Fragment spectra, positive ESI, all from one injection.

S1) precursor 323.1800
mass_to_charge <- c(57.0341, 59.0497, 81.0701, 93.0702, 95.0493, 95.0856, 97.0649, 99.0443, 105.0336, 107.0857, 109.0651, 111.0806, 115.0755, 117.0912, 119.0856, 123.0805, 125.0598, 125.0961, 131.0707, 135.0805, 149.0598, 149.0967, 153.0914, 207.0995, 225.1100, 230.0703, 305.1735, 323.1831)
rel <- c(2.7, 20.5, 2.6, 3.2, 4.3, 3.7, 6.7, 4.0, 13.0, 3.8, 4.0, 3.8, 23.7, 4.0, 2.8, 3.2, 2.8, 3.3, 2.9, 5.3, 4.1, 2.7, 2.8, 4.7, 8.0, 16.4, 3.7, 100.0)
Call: By mass alone: 149.0967 C10H13O+, 119.0856 C9H11+, 107.0857 C8H11+, 95.0856 C7H11+, 93.0702 C7H9+, 81.0701 C6H9+, 59.0497 C3H7O+, 57.0341 C3H5O+. Formula: undetermined. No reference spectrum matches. Eluted at 146 s.

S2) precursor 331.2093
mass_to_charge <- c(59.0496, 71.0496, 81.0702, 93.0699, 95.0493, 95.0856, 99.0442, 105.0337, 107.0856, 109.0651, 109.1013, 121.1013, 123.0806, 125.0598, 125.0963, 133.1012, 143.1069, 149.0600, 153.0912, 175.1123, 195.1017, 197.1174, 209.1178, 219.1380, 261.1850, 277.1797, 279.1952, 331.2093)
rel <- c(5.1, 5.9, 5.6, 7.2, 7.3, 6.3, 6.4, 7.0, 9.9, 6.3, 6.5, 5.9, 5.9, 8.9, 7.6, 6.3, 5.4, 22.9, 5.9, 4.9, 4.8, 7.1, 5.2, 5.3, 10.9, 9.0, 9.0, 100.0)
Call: C15H32NaO6+; most likely C15H32O6 as [M+Na]+. No structure assigned. Likely class: Organooxygen compounds. This ion alone may not settle the call. (p = 0.89). Eluted at 146 s.
Peaks:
331.2093 = precursor
175.1123 = C12H15O+
153.0912 = C9H13O2+
143.1069 = C8H15O2+
133.1012 = C10H13+
125.0963 = C8H13O+
125.0598 = C7H9O2+
123.0806 = C8H11O+
121.1013 = C9H13+
109.1013 = C8H13+
109.0651 = C7H9O+
107.0856 = C8H11+
105.0337 = C7H5O+
99.0442 = C5H7O2+
95.0856 = C7H11+
95.0493 = C6H7O+
93.0699 = C7H9+
81.0702 = C6H9+
71.0496 = C4H7O+
59.0496 = C3H7O+

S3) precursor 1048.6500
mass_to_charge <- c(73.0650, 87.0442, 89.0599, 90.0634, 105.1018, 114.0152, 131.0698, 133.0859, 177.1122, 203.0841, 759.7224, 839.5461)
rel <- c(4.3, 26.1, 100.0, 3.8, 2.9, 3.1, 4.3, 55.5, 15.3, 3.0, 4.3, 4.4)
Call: Tentatively OCCOCCOCCOCCOCCOCCOCCOCCOCCOCCOCCOCCOCCOCCOCCOCCOCCOCCOCCOCCOCCOCCOCCO (C46H94O24, [M+NH4]+). (p = 0.66). Eluted at 147 s.
Peaks:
177.1122 = C8H17O4+
133.0859 = C6H13O3+
131.0698 = C6H11O3+
89.0599 = C4H9O2+
87.0442 = C4H7O2+
73.0650 = C4H9O+
Candidates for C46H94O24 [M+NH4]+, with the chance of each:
OCCOCCOCCOCCOCCOCCOCCOCCOCCOCCOCCOCCOCCOCCOCCOCCOCCOCCOCCOCCOCCOCCOCCO (0.66)
none of these (0.34)

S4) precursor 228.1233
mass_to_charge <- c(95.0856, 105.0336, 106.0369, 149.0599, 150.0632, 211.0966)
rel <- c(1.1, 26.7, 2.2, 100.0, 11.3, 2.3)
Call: Likely 2-(2-Hydroxyethoxy)ethyl benzoate, O=C(OCCOCCO)c1ccccc1 (C11H14O4, [M+NH4]+). (p = 0.82). Eluted at 147 s.
Peaks:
149.0599 = C9H9O2+ (piece *CCOC(=O)c1ccccc1)
105.0336 = C7H5O+ benzoyl
Candidates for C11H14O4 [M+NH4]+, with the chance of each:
2-(2-Hydroxyethoxy)ethyl benzoate, O=C(OCCOCCO)c1ccccc1 (0.82)
none of these (0.18)

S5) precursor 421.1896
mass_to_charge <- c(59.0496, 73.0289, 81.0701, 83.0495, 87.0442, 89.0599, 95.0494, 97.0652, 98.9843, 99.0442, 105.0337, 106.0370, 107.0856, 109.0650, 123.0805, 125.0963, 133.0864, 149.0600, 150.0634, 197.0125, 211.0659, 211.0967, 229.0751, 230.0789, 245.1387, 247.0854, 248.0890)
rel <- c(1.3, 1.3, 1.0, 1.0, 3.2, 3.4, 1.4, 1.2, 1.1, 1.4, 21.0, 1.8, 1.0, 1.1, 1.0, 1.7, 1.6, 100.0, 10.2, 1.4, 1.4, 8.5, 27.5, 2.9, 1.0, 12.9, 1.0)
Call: Candidate ion formulas, none certain: C20H29N4O4S+ (98% of fragment height). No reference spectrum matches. Eluted at 148 s.

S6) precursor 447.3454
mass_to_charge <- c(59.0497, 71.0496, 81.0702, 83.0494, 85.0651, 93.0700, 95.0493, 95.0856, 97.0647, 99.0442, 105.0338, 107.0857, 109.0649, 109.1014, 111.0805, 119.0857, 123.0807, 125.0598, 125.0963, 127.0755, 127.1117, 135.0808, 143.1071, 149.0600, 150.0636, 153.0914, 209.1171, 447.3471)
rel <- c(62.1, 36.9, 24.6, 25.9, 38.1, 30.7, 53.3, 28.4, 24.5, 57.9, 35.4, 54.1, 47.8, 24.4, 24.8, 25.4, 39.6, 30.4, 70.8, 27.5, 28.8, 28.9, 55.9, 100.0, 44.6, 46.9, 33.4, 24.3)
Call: Best ion formula, uncertain: C28H47O4+. The call may need more than this one scan. (p = 0.71). Eluted at 148 s.
Peaks:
447.3471 = precursor
209.1171 = C12H17O3+
153.0914 = C9H13O2+
149.0600 = C9H9O2+
143.1071 = C8H15O2+
135.0808 = C9H11O+
127.1117 = C8H15O+
127.0755 = C7H11O2+
125.0963 = C8H13O+
125.0598 = C7H9O2+
123.0807 = C8H11O+
119.0857 = C9H11+
111.0805 = C7H11O+
109.1014 = C8H13+
109.0649 = C7H9O+
107.0857 = C8H11+
105.0338 = C7H5O+
99.0442 = C5H7O2+
97.0647 = C6H9O+
95.0856 = C7H11+
95.0493 = C6H7O+
93.0700 = C7H9+
85.0651 = C5H9O+
83.0494 = C5H7O+
81.0702 = C6H9+
71.0496 = C4H7O+
59.0497 = C3H7O+
Candidates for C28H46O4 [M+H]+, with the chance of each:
13'-Carboxy-gamma-tocopherol, Cc1c(O)cc2c(c1C)OC(C)(CCCC(C)CCCC(C)CCCC(C)C(=O)O)CC2 (0.35)
CC1=C(C)C(=O)C(CCC(C)CCCC(C)CCCC(C)CCCC(C)C(=O)O)=CC1=O (0.04)
none of these (0.61)

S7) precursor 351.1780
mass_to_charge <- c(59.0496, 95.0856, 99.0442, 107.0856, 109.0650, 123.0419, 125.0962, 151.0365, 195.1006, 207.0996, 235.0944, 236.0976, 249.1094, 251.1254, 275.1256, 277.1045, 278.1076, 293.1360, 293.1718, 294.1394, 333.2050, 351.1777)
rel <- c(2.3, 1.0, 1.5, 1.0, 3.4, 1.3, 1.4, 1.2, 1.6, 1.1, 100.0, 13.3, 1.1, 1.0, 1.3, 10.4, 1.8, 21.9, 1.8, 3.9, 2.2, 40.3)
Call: C17H28NaO6+; most likely C17H28O6 as [M+Na]+. No structure assigned. (p = 0.89). Eluted at 150 s.
Peaks:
351.1777 = precursor
293.1360 = C14H22NaO5+ (loss of C3H6O)
277.1045 = C13H18NaO5+ (loss of C4H10O)
235.0944 = C11H16NaO4+

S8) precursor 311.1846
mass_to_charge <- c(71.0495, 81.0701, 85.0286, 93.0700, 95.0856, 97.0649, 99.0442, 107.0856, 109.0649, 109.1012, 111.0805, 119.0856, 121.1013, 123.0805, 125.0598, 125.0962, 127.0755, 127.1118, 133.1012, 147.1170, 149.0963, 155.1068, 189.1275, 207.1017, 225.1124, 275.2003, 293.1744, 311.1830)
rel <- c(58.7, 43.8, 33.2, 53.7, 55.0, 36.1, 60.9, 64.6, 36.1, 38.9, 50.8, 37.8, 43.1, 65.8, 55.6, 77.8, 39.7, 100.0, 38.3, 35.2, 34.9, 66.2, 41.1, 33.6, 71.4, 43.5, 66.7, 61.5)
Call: Losses from the precursor: H2O to 293.1744. Candidate ion formulas, none certain: C17H27O5+ (96% of fragment height). Under C17H27O5+: assigned ions: 293.1744 C17H25O4+, 225.1124 C12H17O4+, 207.1017 C12H15O3+, 189.1275 C13H17O+, 155.1068 C9H15O2+, 149.0963 C10H13O+, 147.1170 C11H15+, 133.1012 C10H13+, 127.1118 C8H15O+, 127.0755 C7H11O2+, 125.0962 C8H13O+, 125.0598 C7H9O2+, 123.0805 C8H11O+, 121.1013 C9H13+, 119.0856 C9H11+, 111.0805 C7H11O+, 109.1012 C8H13+, 109.0649 C7H9O+, 107.0856 C8H11+, 99.0442 C5H7O2+, 97.0649 C6H9O+, 95.0856 C7H11+, 93.0700 C7H9+, 85.0286 C4H5O2+, 81.0701 C6H9+, 71.0495 C4H7O+. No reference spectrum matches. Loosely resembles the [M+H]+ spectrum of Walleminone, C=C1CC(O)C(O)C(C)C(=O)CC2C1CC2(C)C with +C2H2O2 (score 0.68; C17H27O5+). Eluted at 150 s.

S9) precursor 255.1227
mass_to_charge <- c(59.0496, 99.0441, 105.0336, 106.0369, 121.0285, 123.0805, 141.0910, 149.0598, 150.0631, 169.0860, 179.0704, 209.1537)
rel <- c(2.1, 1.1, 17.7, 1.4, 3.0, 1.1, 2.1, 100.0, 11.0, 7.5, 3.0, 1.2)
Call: Likely 2-[2-(2-hydroxyethoxy)ethoxy]ethyl benzoate, O=C(OCCOCCOCCO)c1ccccc1 (C13H18O5, [M+H]+). (p = 0.79). Eluted at 153 s.
Peaks:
169.0860 = C9H13O3+ (loss of C4H6O2)
149.0598 = C9H9O2+ (piece *CCOC(=O)c1ccccc1)
105.0336 = C7H5O+ benzoyl
Candidates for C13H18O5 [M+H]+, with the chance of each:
2-[2-(2-hydroxyethoxy)ethoxy]ethyl benzoate, O=C(OCCOCCOCCO)c1ccccc1 (0.79)
none of these (0.21)

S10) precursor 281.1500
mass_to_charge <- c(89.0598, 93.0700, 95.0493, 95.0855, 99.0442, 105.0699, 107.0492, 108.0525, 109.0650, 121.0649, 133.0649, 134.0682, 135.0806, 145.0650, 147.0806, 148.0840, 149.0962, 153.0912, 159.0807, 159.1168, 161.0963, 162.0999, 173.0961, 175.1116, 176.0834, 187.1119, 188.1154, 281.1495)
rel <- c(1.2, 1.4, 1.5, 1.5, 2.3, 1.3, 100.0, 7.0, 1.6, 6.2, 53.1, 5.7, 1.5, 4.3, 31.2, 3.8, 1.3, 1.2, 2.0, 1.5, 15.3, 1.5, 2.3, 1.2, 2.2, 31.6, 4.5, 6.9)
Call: Candidate ion formulas, none certain: C14H21N2O4+ (100% of fragment height). The first would be C14H20N2O4 as [M+H]+. Under C14H21N2O4+: peaks explained: 187.1119 C13H15O+, 161.0963 C11H13O+, 147.0806 C10H11O+, 145.0650 C10H9O+, 133.0649 C9H9O+, 121.0649 C8H9O+, 107.0492 C7H7O+. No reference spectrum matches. Eluted at 153 s.

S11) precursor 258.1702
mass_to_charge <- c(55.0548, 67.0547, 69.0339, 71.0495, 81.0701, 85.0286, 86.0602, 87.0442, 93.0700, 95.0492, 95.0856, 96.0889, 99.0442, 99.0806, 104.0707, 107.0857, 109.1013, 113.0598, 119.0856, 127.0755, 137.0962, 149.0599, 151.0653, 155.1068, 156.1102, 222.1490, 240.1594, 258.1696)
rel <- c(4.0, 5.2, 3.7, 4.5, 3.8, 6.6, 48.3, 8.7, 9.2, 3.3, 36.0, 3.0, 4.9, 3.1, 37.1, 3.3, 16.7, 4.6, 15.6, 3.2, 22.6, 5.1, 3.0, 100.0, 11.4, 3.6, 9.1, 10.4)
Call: C13H24NO4+; most likely C13H23NO4 as [M+H]+. No structure assigned. (p = 0.88). Eluted at 154 s.
Peaks:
258.1696 = precursor
240.1594 = C13H22NO3+ (loss of H2O)
155.1068 = C9H15O2+
137.0962 = C9H13O+
119.0856 = C9H11+
113.0598 = C6H9O2+
109.1013 = C8H13+
104.0707 = C4H10NO2+
99.0442 = C5H7O2+
95.0856 = C7H11+
93.0700 = C7H9+
87.0442 = C4H7O2+
86.0602 = C4H8NO+
85.0286 = C4H5O2+
71.0495 = C4H7O+
67.0547 = C5H7+

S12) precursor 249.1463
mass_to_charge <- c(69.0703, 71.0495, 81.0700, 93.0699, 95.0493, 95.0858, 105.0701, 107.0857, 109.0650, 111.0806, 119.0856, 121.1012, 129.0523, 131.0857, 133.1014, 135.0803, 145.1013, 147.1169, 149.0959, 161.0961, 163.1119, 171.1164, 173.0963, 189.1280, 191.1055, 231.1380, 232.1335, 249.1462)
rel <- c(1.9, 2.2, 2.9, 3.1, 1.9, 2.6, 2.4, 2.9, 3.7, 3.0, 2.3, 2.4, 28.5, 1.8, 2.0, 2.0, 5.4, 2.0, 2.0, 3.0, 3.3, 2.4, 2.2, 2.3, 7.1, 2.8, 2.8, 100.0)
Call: C13H22NaO3+; most likely C13H22O3 as [M+Na]+. No structure assigned. This scan alone may not settle the call. (p = 0.71). Eluted at 154 s.
Peaks:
249.1462 = precursor
191.1055 = C10H16NaO2+ (loss of C3H6O)
189.1280 = C13H17O+ (loss of H5NaO2)
171.1164 = C13H15+ (loss of H7NaO3)
163.1119 = C11H15O+ (loss of C2H7NaO2)
161.0961 = C11H13O+ (loss of C2H9NaO2)
149.0959 = C10H13O+
147.1169 = C11H15+
145.1013 = C11H13+
135.0803 = C9H11O+
133.1014 = C10H13+
131.0857 = C10H11+
129.0523 = C4H10NaO3+
121.1012 = C9H13+
119.0856 = C9H11+
111.0806 = C7H11O+
109.0650 = C7H9O+
107.0857 = C8H11+
105.0701 = C8H9+
95.0858 = C7H11+
95.0493 = C6H7O+
93.0699 = C7H9+
81.0700 = C6H9+
71.0495 = C4H7O+
69.0703 = C5H9+

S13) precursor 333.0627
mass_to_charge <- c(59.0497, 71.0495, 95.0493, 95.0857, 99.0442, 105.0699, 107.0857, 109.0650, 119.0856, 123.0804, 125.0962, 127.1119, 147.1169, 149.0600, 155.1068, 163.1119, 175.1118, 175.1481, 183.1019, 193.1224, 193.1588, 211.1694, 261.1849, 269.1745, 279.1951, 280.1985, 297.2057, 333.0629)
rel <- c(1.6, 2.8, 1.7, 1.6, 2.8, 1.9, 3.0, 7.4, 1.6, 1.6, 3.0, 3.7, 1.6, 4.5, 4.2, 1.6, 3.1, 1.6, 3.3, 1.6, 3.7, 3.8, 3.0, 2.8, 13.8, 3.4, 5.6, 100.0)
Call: The ion is C12H14N4NaO4S+. This ion alone may not settle the call. Eluted at 155 s.

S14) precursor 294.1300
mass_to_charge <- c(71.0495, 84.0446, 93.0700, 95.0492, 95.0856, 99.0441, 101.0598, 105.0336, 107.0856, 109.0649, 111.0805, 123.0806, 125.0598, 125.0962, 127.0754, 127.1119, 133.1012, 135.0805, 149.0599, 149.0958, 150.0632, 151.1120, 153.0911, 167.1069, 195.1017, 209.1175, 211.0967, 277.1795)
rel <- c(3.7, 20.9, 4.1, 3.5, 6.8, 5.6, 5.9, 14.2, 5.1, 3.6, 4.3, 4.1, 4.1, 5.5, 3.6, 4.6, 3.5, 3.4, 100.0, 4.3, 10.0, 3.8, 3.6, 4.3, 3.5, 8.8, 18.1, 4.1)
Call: Best ion formula, uncertain: C13H21NNaO5+. This ion alone may not settle the call. (p = 0.66). Eluted at 156 s.
Peaks:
211.0967 = C11H15O4+ (loss of C2H6NNaO)
209.1175 = C12H17O3+ (loss of CH4NNaO2)
167.1069 = C10H15O2+
149.0958 = C10H13O+
149.0599 = C9H9O2+
127.1119 = C8H15O+
125.0962 = C8H13O+
125.0598 = C7H9O2+
123.0806 = C8H11O+
111.0805 = C7H11O+
107.0856 = C8H11+
105.0336 = C7H5O+
101.0598 = C5H9O2+
99.0441 = C5H7O2+
95.0856 = C7H11+
93.0700 = C7H9+
84.0446 = C4H6NO+

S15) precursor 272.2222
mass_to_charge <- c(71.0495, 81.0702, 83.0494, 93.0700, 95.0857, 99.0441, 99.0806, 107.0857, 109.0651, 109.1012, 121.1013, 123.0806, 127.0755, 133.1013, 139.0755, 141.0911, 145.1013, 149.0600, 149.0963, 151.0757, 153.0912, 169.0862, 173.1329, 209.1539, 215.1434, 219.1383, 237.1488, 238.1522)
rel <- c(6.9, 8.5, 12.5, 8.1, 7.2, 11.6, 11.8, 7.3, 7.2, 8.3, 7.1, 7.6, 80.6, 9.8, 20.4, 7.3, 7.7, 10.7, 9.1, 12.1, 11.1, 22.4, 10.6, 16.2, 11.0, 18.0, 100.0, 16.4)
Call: C15H30NO3+; most likely C15H26O3 as [M+NH4]+. No structure assigned. Much of the strong signal is not assigned to this ion. Eluted at 157 s.

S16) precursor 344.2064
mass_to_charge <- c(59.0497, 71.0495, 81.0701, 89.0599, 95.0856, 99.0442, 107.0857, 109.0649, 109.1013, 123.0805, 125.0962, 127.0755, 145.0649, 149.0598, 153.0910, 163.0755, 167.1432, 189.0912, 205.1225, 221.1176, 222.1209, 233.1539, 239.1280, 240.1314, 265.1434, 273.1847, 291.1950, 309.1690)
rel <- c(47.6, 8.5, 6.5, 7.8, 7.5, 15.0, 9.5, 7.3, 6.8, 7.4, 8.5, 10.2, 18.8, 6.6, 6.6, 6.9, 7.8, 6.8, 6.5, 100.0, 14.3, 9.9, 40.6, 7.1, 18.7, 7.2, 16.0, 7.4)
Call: C17H30NO6+; most likely C17H26O6 as [M+NH4]+. No structure assigned. This scan alone may not settle the call. (p = 0.83). Eluted at 157 s.
Peaks:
309.1690 = C17H25O5+ (loss of H2O + NH3)
265.1434 = C15H21O4+ (loss of C2H9NO2)
239.1280 = C13H19O4+
233.1539 = C15H21O2+
189.0912 = C12H13O2+
167.1432 = C11H19O+
163.0755 = C10H11O2+
153.0910 = C9H13O2+
149.0598 = C9H9O2+
145.0649 = C10H9O+
127.0755 = C7H11O2+
125.0962 = C8H13O+
123.0805 = C8H11O+
109.1013 = C8H13+
109.0649 = C7H9O+
107.0857 = C8H11+
99.0442 = C5H7O2+
95.0856 = C7H11+
89.0599 = C4H9O2+
81.0701 = C6H9+
71.0495 = C4H7O+
59.0497 = C3H7O+

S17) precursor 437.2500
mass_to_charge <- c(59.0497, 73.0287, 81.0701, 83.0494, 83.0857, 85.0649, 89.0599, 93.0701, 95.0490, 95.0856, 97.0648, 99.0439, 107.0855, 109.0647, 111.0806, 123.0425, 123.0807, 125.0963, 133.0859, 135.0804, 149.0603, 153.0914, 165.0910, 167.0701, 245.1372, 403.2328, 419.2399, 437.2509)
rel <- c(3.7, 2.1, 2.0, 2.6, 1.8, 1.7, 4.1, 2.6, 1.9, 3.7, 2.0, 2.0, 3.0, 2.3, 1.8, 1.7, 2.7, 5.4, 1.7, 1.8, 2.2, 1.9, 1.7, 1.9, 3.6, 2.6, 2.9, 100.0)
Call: Best ion formula, uncertain: C22H38NaO7+. The call may need more than this one scan. (p = 0.58). Eluted at 159 s.
Peaks:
437.2509 = precursor
419.2399 = C22H36NaO6+ (loss of H2O)
167.0701 = C9H11O3+
165.0910 = C10H13O2+
153.0914 = C9H13O2+
149.0603 = C9H9O2+
135.0804 = C9H11O+
133.0859 = C6H13O3+
125.0963 = C8H13O+
123.0807 = C8H11O+
123.0425 = C5H8NaO2+
111.0806 = C7H11O+
109.0647 = C7H9O+
107.0855 = C8H11+
99.0439 = C5H7O2+
97.0648 = C6H9O+
95.0856 = C7H11+
95.0490 = C6H7O+
93.0701 = C7H9+
89.0599 = C4H9O2+
85.0649 = C5H9O+
83.0857 = C6H11+
83.0494 = C5H7O+
81.0701 = C6H9+
73.0287 = C3H5O2+
59.0497 = C3H7O+

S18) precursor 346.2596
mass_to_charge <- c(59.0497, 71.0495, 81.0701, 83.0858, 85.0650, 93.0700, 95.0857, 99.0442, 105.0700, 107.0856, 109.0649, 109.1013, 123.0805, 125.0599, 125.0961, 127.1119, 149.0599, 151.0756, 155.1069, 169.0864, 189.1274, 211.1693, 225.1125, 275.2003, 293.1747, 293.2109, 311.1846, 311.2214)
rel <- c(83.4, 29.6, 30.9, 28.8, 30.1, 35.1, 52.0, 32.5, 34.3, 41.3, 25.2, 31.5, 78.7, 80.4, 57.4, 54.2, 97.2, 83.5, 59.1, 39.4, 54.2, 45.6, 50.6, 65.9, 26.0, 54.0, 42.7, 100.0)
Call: Best ion formula, uncertain: C18H36NO5+. This scan alone may not settle the call. (p = 0.71). Eluted at 160 s.
Peaks:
311.2214 = C18H31O4+ (loss of H2O + NH3)
293.2109 = C18H29O3+ (loss of 2 H2O + NH3)
275.2003 = C18H27O2+ (loss of H9NO3)
211.1693 = C13H23O2+
189.1274 = C13H17O+
169.0864 = C9H13O3+
155.1069 = C9H15O2+
151.0756 = C9H11O2+
149.0599 = C9H9O2+
127.1119 = C8H15O+
125.0961 = C8H13O+
125.0599 = C7H9O2+
123.0805 = C8H11O+
109.1013 = C8H13+
109.0649 = C7H9O+
107.0856 = C8H11+
105.0700 = C8H9+
99.0442 = C5H7O2+
95.0857 = C7H11+
93.0700 = C7H9+
85.0650 = C5H9O+
83.0858 = C6H11+
81.0701 = C6H9+
71.0495 = C4H7O+
59.0497 = C3H7O+

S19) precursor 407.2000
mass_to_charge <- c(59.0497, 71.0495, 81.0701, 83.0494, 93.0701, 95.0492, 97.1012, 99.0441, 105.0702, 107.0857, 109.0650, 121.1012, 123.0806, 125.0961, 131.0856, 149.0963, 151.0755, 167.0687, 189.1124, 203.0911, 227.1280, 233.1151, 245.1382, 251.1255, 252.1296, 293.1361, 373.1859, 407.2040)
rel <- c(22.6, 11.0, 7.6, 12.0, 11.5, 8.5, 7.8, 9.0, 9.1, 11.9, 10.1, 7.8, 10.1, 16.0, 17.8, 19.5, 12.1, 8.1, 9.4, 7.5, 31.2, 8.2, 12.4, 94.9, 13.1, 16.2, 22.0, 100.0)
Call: By mass alone: 131.0856 C10H11+, 121.1012 C9H13+, 107.0857 C8H11+, 105.0702 C8H9+, 97.1012 C7H13+, 93.0701 C7H9+, 81.0701 C6H9+, 59.0497 C3H7O+. Candidate ion formulas, none certain: C17H31N2O9+ (90% of fragment height). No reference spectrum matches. Eluted at 160 s.

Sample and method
Mass spectrometer: Q Exactive
Extract: ethanol-water (9:1)
Method: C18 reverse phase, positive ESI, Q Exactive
Run type: medium control
